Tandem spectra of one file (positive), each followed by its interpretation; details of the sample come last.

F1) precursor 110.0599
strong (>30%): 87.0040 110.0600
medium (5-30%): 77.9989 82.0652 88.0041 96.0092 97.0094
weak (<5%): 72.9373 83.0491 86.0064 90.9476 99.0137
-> Ion formula probably C6H8NO+. May be an in-source fragment. Some main peaks are unassigned, so the spectrum may be mixed. Retention 8.8 min.

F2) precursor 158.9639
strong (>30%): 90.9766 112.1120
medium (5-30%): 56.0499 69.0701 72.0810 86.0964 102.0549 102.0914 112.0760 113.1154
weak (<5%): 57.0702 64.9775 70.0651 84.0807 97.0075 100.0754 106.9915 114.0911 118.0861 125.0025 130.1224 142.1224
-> No annotation. Retention 8.8 min.

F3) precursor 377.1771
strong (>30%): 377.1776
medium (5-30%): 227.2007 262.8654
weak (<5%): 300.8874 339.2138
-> Ion formula probably C15H30NaO9+. This ion alone may not settle the call. Retention 8.8 min.

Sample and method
Mass spectrometer: Q Exactive
Study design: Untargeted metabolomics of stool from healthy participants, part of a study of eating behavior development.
Run details: method: C18 RP-UHPLC, Q Exactive, positive mode; run type: blank
Title: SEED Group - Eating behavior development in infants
